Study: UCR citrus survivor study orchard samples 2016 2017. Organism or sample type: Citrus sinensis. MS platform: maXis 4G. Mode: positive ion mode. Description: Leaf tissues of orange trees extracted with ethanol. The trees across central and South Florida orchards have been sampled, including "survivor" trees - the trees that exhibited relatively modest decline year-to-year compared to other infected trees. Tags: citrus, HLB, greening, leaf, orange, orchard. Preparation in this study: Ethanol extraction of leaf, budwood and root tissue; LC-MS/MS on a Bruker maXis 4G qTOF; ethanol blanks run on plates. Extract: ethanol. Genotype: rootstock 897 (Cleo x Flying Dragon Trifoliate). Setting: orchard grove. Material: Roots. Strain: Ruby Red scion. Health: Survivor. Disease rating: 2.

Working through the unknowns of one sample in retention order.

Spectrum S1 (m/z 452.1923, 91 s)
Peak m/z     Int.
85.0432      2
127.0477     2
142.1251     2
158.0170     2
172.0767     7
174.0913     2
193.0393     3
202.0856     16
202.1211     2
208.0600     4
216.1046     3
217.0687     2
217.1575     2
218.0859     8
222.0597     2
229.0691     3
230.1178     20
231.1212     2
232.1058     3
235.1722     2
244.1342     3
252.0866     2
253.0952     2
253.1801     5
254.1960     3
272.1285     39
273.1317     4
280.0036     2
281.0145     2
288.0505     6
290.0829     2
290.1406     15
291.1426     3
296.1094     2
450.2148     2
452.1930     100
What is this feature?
Ion C22H30NO9+, likely [M+H]+ of C22H29NO9; structure open. Class: Quinolines and derivatives. A better scan would help confirm this. Confidence 0.90.
Peak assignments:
  172.0767 C11H10NO+
  174.0913 C11H12NO+
  202.0856 C12H12NO2+
  208.0600 C10H10NO4+
  217.1575 C15H21O+
  222.0597 C7H12NO7+
  230.1178 C14H16NO2+
  244.1342 C15H18NO2+
  252.0866 C12H14NO5+
  253.1801 C15H25O3+
  272.1285 C16H18NO3+
  290.1406 C16H20NO4+
  452.1930 C22H30NO9+ (precursor)

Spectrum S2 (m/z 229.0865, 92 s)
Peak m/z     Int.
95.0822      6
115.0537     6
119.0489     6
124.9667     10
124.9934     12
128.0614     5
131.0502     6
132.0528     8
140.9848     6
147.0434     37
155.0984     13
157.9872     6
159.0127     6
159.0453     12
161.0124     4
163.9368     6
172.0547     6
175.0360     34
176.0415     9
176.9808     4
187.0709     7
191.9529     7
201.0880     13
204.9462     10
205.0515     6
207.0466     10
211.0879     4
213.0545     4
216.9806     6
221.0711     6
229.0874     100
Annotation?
Best ion formula, uncertain: C14H13O3+.

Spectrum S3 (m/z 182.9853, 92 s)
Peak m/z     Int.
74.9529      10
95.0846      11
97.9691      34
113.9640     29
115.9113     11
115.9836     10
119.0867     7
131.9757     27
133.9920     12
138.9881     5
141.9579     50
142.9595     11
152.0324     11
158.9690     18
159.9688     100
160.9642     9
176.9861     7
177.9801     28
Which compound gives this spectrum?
Reads as inorganic or metal-containing ion. Confidence 0.80.

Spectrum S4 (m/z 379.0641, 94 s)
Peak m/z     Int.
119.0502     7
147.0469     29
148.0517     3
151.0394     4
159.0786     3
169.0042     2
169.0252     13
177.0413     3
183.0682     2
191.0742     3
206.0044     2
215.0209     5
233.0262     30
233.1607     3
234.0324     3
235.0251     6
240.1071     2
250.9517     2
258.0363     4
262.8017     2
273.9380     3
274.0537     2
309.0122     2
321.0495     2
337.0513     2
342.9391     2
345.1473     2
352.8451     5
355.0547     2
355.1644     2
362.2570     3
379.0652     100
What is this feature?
[M+Na]+ of C15H16O10; best candidate, uncertain: Coumaroyl + C6H9O8, O=C(C=Cc1ccc(O)cc1)OC(C(=O)O)C(O)C(O)C(O)C(=O)O. Confidence 0.61.
Chance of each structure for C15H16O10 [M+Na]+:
  Coumaroyl + C6H9O8, O=C(C=Cc1ccc(O)cc1)OC(C(=O)O)C(O)C(O)C(O)C(=O)O, p=0.61
  something else, p=0.39
Peak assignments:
  119.0502 C8H7O+
  151.0394 C8H7O3+
  159.0786 C9H12NaO+
  169.0252 C9H6NaO2+
  177.0413 C6H9O6+
  215.0209 C8H7O7+
  233.0262 C6H10NaO8+
  235.0251 C11H7O6+
  337.0513 C13H14NaO9+ loss of C2H2O
  379.0652 C15H16NaO10+ (precursor)

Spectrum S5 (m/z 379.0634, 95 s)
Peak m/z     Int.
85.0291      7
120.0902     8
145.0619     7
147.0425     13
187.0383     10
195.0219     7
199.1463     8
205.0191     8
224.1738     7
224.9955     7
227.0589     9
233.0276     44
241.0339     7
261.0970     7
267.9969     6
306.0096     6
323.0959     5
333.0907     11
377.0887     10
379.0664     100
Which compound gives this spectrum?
[M+Na]+ of C15H16O10; a weak lead is Coumaroyl + C6H9O8, O=C(C=Cc1ccc(O)cc1)OC(C(=O)O)C(O)C(O)C(O)C(=O)O or something close to it. A better scan would help confirm this. Confidence 0.54.
Chance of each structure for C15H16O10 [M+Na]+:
  Coumaroyl + C6H9O8, O=C(C=Cc1ccc(O)cc1)OC(C(=O)O)C(O)C(O)C(O)C(=O)O, p=0.22
  something else, p=0.78
Peak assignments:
  85.0291 C4H5O2+
  145.0619 C8H10NaO+
  147.0425 C7H8NaO2+
  205.0191 C3H9O10+
  233.0276 C6H10NaO8+
  379.0664 C15H16NaO10+ (precursor)

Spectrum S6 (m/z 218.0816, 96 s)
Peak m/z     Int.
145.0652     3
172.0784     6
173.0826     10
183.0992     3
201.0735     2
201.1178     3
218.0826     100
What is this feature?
Ion C12H12NO3+, likely [M+H]+ of C12H11NO3; structure open.

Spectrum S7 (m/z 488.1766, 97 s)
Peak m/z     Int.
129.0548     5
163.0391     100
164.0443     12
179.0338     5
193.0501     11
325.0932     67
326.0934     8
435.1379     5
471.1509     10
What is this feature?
[M+NH4]+ of C21H26O12; a weak lead is CC1OC(OCC2OC(Oc3ccc4ccc(=O)oc4c3)C(O)C(O)C2O)C(O)C(O)C1O or something close to it. Class: Coumarins and derivatives. Confidence 0.51.
Chance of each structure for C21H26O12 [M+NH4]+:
  CC1OC(OCC2OC(Oc3ccc4ccc(=O)oc4c3)C(O)C(O)C2O)C(O)C(O)C1O, p=0.51
  something else, p=0.49
Peak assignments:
  129.0548 C6H9O3+
  163.0391 C9H7O3+
  179.0338 C9H7O4+
  193.0501 C10H9O4+
  325.0932 C15H17O8+
  471.1509 C21H27O12+ loss of NH3

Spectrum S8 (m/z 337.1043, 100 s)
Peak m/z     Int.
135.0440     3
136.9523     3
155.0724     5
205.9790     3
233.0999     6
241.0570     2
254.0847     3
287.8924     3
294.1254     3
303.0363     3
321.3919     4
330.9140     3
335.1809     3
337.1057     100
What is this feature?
Best ion formula, uncertain: C18H18NaO5+. A better scan would help confirm this.

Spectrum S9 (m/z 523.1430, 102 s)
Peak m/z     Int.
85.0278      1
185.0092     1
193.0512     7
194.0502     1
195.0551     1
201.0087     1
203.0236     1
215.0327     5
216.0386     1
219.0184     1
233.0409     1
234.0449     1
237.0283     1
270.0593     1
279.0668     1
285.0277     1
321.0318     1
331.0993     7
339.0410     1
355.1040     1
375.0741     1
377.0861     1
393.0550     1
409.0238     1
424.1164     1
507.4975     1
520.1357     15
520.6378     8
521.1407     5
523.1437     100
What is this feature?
Ion formula C22H28NaO13+; adduct and structure open.

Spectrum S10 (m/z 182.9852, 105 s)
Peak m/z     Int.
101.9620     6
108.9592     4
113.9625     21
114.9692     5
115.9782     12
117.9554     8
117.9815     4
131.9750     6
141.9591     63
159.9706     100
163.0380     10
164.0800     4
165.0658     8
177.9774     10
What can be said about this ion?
Reads as inorganic or metal-containing ion. Confidence 0.80.

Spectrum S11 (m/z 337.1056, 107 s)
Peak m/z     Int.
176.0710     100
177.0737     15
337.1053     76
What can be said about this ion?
Best ion formula, uncertain: C18H18NaO5+. A better scan would help confirm this. Much of the strong signal is not assigned to this ion.

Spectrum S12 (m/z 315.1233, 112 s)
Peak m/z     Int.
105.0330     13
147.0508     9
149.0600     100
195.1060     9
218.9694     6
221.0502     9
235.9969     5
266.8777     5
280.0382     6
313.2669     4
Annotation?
Best ion formula, uncertain: C18H19O5+. A better scan would help confirm this. Confidence 0.71.
Peak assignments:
  105.0330 C7H5O+
  149.0600 C9H9O2+

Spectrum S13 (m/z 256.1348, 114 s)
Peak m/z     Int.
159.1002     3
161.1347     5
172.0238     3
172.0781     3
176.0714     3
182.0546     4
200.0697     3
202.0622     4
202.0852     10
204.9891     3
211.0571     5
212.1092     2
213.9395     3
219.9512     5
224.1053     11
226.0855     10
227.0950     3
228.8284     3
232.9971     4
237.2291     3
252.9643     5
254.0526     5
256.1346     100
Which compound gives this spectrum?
Ion formula C16H18NO2+; adduct and structure open. A better scan would help confirm this.

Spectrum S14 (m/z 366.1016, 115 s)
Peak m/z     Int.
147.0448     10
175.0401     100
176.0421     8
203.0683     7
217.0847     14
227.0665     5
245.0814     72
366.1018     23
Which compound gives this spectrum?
Best ion formula, uncertain: C17H20NO6S+. Confidence 0.83.
Peak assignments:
  147.0448 C9H7O2+
  175.0401 C10H7O3+
  217.0847 C13H13O3+
  245.0814 C14H13O4+
  366.1018 C17H20NO6S+ (precursor)

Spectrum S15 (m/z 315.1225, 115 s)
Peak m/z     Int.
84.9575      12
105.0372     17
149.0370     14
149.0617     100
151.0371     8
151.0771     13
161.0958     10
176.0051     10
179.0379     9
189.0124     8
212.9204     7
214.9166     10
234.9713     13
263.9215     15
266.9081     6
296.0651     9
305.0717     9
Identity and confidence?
Best ion formula, uncertain: C18H19O5+. Much of the strong signal is not assigned to this ion.
